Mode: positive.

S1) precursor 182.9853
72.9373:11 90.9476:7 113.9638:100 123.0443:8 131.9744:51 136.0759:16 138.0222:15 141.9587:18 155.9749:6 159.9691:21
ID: Likely inorganic or metal-containing ion. Confidence 0.80. Elutes at 0.3 min.

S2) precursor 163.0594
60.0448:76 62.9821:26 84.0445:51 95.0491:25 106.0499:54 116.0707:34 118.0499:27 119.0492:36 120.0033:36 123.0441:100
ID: Low-mass fragments fit 118.0499 C4H8NO3+, 106.0499 C3H8NO3+, 84.0445 C4H6NO+, 60.0448 C2H6NO+. Possible markers: 84.0445 (glutamate or glutamine fragment). Elutes at 0.3 min.

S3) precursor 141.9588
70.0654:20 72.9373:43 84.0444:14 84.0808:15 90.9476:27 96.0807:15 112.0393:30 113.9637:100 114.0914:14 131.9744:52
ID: Probably not a sample metabolite as such: iron adduct ion, FeC3H4NO2+. Confidence 0.97. Elutes at 0.3 min.

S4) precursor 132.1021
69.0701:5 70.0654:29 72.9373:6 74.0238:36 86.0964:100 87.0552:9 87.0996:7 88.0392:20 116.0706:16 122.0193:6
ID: Tentatively Leucine, CC(C)CC(N)C(=O)O or a related isomer (C6H13NO2, [M+H]+). Likely class: Carboxylic acids and derivatives. Confidence 0.65. Elutes at 0.3 min.
Annotated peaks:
m/z 69.0701 C5H9+ (CH5NO2 lost)
m/z 70.0654 C4H8N+ (C2H6O2 lost)
m/z 74.0238 C2H4NO2+ (C4H10 lost)
m/z 86.0964 C5H12N+ (CH2O2 lost)
m/z 88.0392 C3H6NO2+ (C3H8 lost)
m/z 116.0706 C5H10NO2+ (CH4 lost)
Candidates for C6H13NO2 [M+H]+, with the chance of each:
Leucine, CC(C)CC(N)C(=O)O 65%
Isoleucine, CCC(C)C(N)C(=O)O 3%
something else 32%

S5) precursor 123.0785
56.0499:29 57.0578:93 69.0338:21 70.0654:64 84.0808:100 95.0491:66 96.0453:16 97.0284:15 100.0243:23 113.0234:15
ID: Low-mass fragments fit 70.0654 C4H8N+, 56.0499 C3H6N+. Possible markers: 70.0654 (proline immonium). Elutes at 0.3 min.

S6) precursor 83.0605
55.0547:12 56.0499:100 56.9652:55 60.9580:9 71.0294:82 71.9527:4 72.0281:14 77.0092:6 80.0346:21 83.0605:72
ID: Ion formula C4H7N2+; adduct and structure open. This scan alone may not settle the call. Elutes at 0.2 min.

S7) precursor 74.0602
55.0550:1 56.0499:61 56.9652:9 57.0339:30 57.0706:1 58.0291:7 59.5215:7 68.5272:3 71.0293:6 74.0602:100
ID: Ion C3H8NO+, likely [M+H]+ of C3H7NO; structure open. Confidence 0.99. Elutes at 0.2 min.
Annotated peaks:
m/z 56.0499 C3H6N+ (H2O lost)
m/z 57.0339 C3H5O+ (NH3 lost)
m/z 58.0291 C2H4NO+ (CH4 lost)
m/z 74.0602 C3H8NO+ precursor
Candidates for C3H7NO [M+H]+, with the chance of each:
Aminoacetone, CC(=O)CN 27%
Propanamide, CCC(N)=O 4%
3-Aminopropanal, NCCC=O 3%
something else 66%

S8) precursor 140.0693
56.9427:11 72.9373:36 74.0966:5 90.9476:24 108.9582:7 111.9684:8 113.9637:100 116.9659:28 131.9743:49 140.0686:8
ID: Likely inorganic or metal-containing ion. Confidence 0.80. Elutes at 0.2 min.

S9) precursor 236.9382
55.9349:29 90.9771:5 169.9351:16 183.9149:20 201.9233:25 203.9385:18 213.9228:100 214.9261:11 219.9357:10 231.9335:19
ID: Likely inorganic or metal-containing ion. Confidence 0.80. Elutes at 0.2 min.

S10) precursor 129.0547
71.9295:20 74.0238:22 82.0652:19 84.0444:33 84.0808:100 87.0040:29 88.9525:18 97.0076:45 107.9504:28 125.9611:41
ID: Low-mass fragments fit 84.0444 C4H6NO+, 74.0238 C2H4NO2+. Possible markers: 84.0444 (glutamate or glutamine fragment). Elutes at 0.2 min.

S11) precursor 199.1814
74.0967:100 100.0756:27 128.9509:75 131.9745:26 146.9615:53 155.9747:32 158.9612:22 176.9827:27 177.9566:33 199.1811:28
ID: Ion formula probably C11H23N2O+. This scan alone may not settle the call. Much of the strong signal is not assigned to this ion. Elutes at 0.3 min.

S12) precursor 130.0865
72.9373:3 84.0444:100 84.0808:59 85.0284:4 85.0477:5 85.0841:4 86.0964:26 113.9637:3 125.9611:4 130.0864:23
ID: Tentatively Pipecolic acid, O=C(O)C1CCCCN1 (C6H11NO2, [M+H]+). Confidence 0.67. Elutes at 0.3 min.
Annotated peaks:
m/z 84.0444 C4H6NO+ (C2H6O lost)
m/z 84.0808 C5H10N+ (CH2O2 lost)
m/z 85.0284 C4H5O2+ (C2H7N lost)
m/z 86.0964 C5H12N+ (CO2 lost)
m/z 130.0864 C6H12NO2+ precursor
Candidates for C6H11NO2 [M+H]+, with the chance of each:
Pipecolic acid, O=C(O)C1CCCCN1 67%
something else 33%

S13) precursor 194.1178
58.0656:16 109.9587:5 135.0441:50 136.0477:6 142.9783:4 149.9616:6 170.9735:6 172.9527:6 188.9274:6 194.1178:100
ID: Ion formula probably C11H16NO2+. Confidence 0.66. Elutes at 0.3 min.
Annotated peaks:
m/z 58.0656 C3H8N+
m/z 135.0441 C8H7O2+ (C3H9N lost)
m/z 194.1178 C11H16NO2+ precursor
Candidates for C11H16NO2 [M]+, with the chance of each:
(3-carboxyphenyl)methyl-trimethylazanium, C[N+](C)(C)Cc1cccc(C(=O)O)c1 31%
(4-carboxyphenyl)methyl-trimethylazanium, C[N+](C)(C)Cc1ccc(C(=O)O)cc1 5%
something else 64%

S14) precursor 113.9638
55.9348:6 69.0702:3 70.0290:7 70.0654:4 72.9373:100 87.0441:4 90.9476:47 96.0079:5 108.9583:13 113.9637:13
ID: Probably not a sample metabolite as such: iron adduct ion, FeC2H4NO+. Confidence 0.97. Elutes at 0.2 min.

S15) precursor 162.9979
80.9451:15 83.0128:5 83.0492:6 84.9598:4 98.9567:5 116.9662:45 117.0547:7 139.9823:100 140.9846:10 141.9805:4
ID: Likely inorganic or metal-containing ion. Confidence 0.80. Elutes at 0.2 min.

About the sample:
Species: Mus musculus
Mass spectrometer: Q-Exactive
Preparation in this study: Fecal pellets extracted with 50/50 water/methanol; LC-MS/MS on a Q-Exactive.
Sample metadata: medium: high-fat diet; genotype: LDLR knockout; extract: 50/50 water/methanol; material: feces; treatment: room air control; time: collection 10; cage: 7; latitude and longitude as deposited: 32.84 N, 117.26 W; dose: 6 weeks; setting: On counter
Study: Mouse Fecal Metabolites
Accession: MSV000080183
